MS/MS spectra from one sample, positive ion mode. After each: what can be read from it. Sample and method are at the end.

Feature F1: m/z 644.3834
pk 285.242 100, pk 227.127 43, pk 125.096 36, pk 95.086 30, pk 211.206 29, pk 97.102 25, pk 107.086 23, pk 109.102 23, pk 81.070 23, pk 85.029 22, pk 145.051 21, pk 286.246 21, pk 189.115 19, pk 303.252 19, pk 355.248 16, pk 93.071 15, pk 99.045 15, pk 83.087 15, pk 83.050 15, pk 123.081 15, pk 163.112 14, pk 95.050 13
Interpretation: Fragments with one fitting formula: 109.102 C8H13+, 107.086 C8H11+, 99.045 C5H7O2+, 97.102 C7H13+, 95.086 C7H11+, 95.050 C6H7O+, 85.029 C4H5O2+, 83.050 C5H7O+, 81.070 C6H9+. No formula scored well. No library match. RT 289 s.

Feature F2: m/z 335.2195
pk 335.219 100 C18H32NaO4+ precursor, pk 107.086 8 C8H11+, pk 95.086 7 C7H11+, pk 125.096 6, pk 93.070 6 C7H9+, pk 123.081 6, pk 121.101 5, pk 81.070 5 C6H9+, pk 317.211 5 C18H30NaO3+ (H2O lost), pk 109.101 5 C8H13+, pk 133.101 4 C10H13+, pk 151.112 4 C10H15O+, pk 99.081 4 C6H11O+, pk 149.096 4 C10H13O+, pk 85.065 4 C5H9O+, pk 99.045 4 C5H7O2+, pk 119.086 3 C9H11+, pk 109.066 3, pk 319.231 3, pk 105.071 3, pk 209.119 3, pk 291.200 3
Interpretation: Ion C18H32NaO4+, likely [M+Na]+ of C18H32O4; structure open. This scan alone may not settle the call. Estimated probability 0.74. RT 290 s.

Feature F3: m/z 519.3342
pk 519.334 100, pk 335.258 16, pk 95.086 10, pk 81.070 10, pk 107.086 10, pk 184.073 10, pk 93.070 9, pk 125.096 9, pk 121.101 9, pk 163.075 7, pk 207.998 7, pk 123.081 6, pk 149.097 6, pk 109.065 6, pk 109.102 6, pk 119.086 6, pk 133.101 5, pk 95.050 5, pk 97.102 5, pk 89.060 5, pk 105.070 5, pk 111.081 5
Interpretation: Fragments with one fitting formula: 149.097 C10H13O+, 133.101 C10H13+, 119.086 C9H11+, 111.081 C7H11O+, 109.102 C8H13+, 109.065 C7H9O+, 107.086 C8H11+, 105.070 C8H9+, 97.102 C7H13+, 95.086 C7H11+, 95.050 C6H7O+, 93.070 C7H9+, 89.060 C4H9O2+, 81.070 C6H9+. Often a marker: 89.060 (polyethylene glycol unit); isomers are possible. Tentative formulas, best first: C27H51O7S+ (100% of fragment height). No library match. RT 291 s.

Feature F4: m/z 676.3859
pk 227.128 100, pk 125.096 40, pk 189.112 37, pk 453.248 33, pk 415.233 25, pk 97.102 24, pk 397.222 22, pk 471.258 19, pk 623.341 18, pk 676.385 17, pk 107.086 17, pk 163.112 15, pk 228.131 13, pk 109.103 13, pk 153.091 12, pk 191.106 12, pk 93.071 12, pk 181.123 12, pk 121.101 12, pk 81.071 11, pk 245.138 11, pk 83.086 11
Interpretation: Fragments with one fitting formula: 163.112 C11H15O+, 107.086 C8H11+, 97.102 C7H13+, 83.086 C6H11+, 81.071 C6H9+. No formula scored well. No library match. RT 295 s.

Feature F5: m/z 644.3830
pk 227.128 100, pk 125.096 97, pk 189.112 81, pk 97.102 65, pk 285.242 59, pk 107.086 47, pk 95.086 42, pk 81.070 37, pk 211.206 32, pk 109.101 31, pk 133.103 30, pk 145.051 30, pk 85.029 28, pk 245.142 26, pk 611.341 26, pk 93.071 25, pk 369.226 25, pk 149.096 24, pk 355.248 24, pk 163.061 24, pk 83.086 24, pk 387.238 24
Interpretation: Fragments with one fitting formula: 149.096 C10H13O+, 109.101 C8H13+, 107.086 C8H11+, 97.102 C7H13+, 95.086 C7H11+, 85.029 C4H5O2+, 83.086 C6H11+, 81.070 C6H9+. No formula scored well. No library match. RT 295 s.

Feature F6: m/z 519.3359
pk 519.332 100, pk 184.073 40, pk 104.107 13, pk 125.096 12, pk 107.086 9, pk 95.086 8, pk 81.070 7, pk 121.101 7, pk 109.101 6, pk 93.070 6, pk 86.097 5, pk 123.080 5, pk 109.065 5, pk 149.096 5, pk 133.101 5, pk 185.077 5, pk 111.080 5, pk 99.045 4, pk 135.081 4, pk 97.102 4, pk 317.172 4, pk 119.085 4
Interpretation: Fragments with one fitting formula: 133.101 C10H13+, 119.085 C9H11+, 111.080 C7H11O+, 109.101 C8H13+, 109.065 C7H9O+, 107.086 C8H11+, 104.107 C5H14NO+, 99.045 C5H7O2+, 97.102 C7H13+, 95.086 C7H11+, 93.070 C7H9+, 86.097 C5H12N+, 81.070 C6H9+. Often a marker: 104.107 (choline); isomers are possible. No formula scored well. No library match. RT 298 s.

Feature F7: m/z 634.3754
pk 227.127 100 C12H19O4+, pk 125.096 63, pk 189.112 60 C9H17O4+, pk 429.248 57 C22H37O8+, pk 411.238 51 C22H35O7+, pk 241.143 40 C13H21O4+, pk 97.102 37 C7H13+, pk 599.340 30, pk 581.330 28 C31H49O10+ (2 H2O + NH3 lost), pk 203.128 26 C10H19O4+, pk 107.087 26, pk 121.103 26, pk 415.232 24 C21H35O8+, pk 89.060 24 C4H9O2+, pk 139.112 23 C9H15O+, pk 81.070 22 C6H9+, pk 93.070 21 C7H9+, pk 397.222 20 C21H33O7+, pk 83.086 19 C6H11+, pk 153.091 18 C9H13O2+, pk 95.087 17, pk 109.101 17 C8H13+
Interpretation: Tentative composition C31H56NO12+. RT 300 s.

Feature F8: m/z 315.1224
pk 149.059 100 C9H9O2+, pk 105.034 21 C7H5O+, pk 150.063 12
Interpretation: [M+H]+ of C18H18O5; probably Diethylene glycol dibenzoate, O=C(OCCOCCOC(=O)c1ccccc1)c1ccccc1 or a near isomer. Estimated probability 0.89. RT 301 s.
Ranked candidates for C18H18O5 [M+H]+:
- 42% Diethylene glycol dibenzoate, O=C(OCCOCCOC(=O)c1ccccc1)c1ccccc1
- 58% none of these

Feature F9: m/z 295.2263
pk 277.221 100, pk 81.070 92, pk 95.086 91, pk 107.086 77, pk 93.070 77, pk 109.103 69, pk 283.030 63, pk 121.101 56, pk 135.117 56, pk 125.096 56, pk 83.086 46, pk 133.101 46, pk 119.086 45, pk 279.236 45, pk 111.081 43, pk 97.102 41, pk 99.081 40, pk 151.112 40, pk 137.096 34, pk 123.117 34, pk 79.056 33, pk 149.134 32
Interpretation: Fragments with one fitting formula: 137.096 C9H13O+, 135.117 C10H15+, 133.101 C10H13+, 123.117 C9H15+, 119.086 C9H11+, 111.081 C7H11O+, 107.086 C8H11+, 99.081 C6H11O+, 97.102 C7H13+, 95.086 C7H11+, 93.070 C7H9+, 83.086 C6H11+, 81.070 C6H9+. No formula scored well. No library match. RT 301 s.

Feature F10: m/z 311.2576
pk 311.258 100 C19H35O3+ precursor, pk 293.211 57, pk 95.086 45 C7H11+, pk 81.070 44 C6H9+, pk 83.086 35 C6H11+, pk 121.101 29, pk 97.102 27 C7H13+, pk 109.101 27 C8H13+, pk 93.070 24 C7H9+, pk 107.086 22 C8H11+, pk 135.117 21 C10H15+, pk 294.215 17, pk 125.096 16, pk 142.938 15, pk 123.117 12 C9H15+, pk 99.081 12 C6H11O+, pk 275.200 12, pk 79.055 12 C6H7+, pk 97.065 12 C6H9O+, pk 137.096 11 C9H13O+, pk 111.081 11 C7H11O+, pk 149.132 10 C11H17+
Interpretation: Tentative composition C19H35O3+. This scan alone may not settle the call. Estimated probability 0.89. RT 303 s.

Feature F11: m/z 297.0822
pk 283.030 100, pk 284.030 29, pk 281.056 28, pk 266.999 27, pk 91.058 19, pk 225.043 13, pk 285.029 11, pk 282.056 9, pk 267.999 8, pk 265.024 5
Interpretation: Reads as iron adduct ion (FeC10H25O4S+). Estimated probability 0.68. RT 304 s.

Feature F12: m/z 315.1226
pk 149.060 100 C9H9O2+, pk 105.034 18 C7H5O+, pk 150.063 12
Interpretation: [M+H]+ of C18H18O5; probably Diethylene glycol dibenzoate, O=C(OCCOCCOC(=O)c1ccccc1)c1ccccc1 or a near isomer. Estimated probability 0.89. RT 307 s.
Ranked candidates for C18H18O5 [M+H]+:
- 42% Diethylene glycol dibenzoate, O=C(OCCOCCOC(=O)c1ccccc1)c1ccccc1
- 58% none of these

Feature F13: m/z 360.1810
pk 107.086 100 C8H11+, pk 149.060 97 C9H9O2+, pk 125.096 96, pk 95.086 95 C7H11+, pk 93.070 85 C7H9+, pk 109.101 80 C8H13+, pk 81.070 77 C6H9+, pk 121.103 61, pk 97.102 53 C7H13+, pk 135.117 52 C10H15+, pk 217.147 51 C14H19NO+•, pk 133.103 50, pk 153.091 43 C9H13O2+, pk 149.133 42 C11H17+, pk 105.070 40 C8H9+, pk 91.055 39 C7H7+, pk 123.081 38, pk 109.065 37 C7H9O+, pk 119.087 36, pk 83.087 34, pk 147.119 34, pk 149.098 34
Interpretation: Tentative composition C20H26NO5+. Estimated probability 0.77. RT 310 s.

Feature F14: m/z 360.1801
pk 163.075 100 C10H11O2+, pk 105.034 45 C7H5O+, pk 164.078 13
Interpretation: Tentatively Di(propylene glycol) dibenzoate, CC(COCC(C)OC(=O)c1ccccc1)OC(=O)c1ccccc1 (C20H22O5, [M+NH4]+). Likely class: Benzene and substituted derivatives. Estimated probability 0.63. RT 319 s.
Ranked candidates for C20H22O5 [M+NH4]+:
- 63% Di(propylene glycol) dibenzoate, CC(COCC(C)OC(=O)c1ccccc1)OC(=O)c1ccccc1
- 14% 2-(2-benzoyloxypropoxy)propyl benzoate, CC(COC(=O)c1ccccc1)OCC(C)OC(=O)c1ccccc1
- 6% 2-(1-benzoyloxypropan-2-yloxy)propyl benzoate, CC(COC(=O)c1ccccc1)OC(C)COC(=O)c1ccccc1
- 4% 3-(3-benzoyloxypropoxy)propyl benzoate, O=C(OCCCOCCCOC(=O)c1ccccc1)c1ccccc1
- 13% none of these

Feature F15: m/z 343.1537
pk 163.075 100 C10H11O2+, pk 105.034 72 C7H5O+, pk 164.079 13, pk 106.037 6
Interpretation: Tentatively Di(propylene glycol) dibenzoate, CC(COCC(C)OC(=O)c1ccccc1)OC(=O)c1ccccc1 (C20H22O5, [M+H]+). Likely class: Benzene and substituted derivatives. Estimated probability 0.61. RT 323 s.
Ranked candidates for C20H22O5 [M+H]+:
- 61% Di(propylene glycol) dibenzoate, CC(COCC(C)OC(=O)c1ccccc1)OC(=O)c1ccccc1
- 11% 2-(2-benzoyloxypropoxy)propyl benzoate, CC(COC(=O)c1ccccc1)OCC(C)OC(=O)c1ccccc1
- 10% 3-(3-benzoyloxypropoxy)propyl benzoate, O=C(OCCCOCCCOC(=O)c1ccccc1)c1ccccc1
- 9% 2-(1-benzoyloxypropan-2-yloxy)propyl benzoate, CC(COC(=O)c1ccccc1)OC(C)COC(=O)c1ccccc1
- 9% none of these

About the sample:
Species: Homo sapiens
Instrument: Q Exactive
Material: skin swab
Project: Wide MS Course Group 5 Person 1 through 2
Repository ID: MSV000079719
